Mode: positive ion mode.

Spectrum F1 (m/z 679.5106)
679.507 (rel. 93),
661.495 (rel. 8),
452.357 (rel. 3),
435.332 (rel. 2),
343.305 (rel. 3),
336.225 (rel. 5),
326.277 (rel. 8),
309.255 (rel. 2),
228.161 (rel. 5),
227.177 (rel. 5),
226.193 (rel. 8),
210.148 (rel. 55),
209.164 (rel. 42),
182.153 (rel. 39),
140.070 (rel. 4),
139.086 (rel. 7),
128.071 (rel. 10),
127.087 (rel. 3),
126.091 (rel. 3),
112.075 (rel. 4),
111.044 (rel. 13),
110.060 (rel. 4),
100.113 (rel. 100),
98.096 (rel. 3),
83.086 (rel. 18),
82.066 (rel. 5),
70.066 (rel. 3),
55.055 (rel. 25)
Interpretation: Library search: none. No formula scored well. By mass alone: 128.071 C6H10NO2+, 100.113 C6H14N+, 83.086 C6H11+, 55.055 C4H7+.

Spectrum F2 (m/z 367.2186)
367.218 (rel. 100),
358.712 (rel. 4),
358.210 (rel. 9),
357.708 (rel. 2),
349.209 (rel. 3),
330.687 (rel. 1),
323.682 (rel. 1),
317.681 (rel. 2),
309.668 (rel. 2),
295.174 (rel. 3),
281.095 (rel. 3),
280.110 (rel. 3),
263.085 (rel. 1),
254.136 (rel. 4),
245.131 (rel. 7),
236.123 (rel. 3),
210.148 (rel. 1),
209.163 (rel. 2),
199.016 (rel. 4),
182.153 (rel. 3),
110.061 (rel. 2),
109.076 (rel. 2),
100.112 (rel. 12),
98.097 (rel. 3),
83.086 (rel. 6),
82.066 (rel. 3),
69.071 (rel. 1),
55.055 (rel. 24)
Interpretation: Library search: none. No formula scored well. Neutral losses: H2O to 349.209. By mass alone: 110.061 C6H8NO+, 109.076 C6H9N2+, 100.112 C6H14N+, 98.097 C6H12N+, 83.086 C6H11+, 82.066 C5H8N+, 69.071 C5H9+.

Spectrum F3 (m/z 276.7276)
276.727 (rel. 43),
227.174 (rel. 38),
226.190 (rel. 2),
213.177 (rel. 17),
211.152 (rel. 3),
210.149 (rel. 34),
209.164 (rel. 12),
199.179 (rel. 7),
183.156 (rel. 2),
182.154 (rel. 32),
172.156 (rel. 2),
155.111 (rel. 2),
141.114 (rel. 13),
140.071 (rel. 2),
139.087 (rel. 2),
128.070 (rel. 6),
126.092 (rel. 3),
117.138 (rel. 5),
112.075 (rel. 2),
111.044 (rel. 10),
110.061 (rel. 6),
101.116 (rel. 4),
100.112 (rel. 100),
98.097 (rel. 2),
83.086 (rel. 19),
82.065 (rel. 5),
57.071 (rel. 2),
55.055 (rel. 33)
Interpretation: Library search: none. No formula scored well.
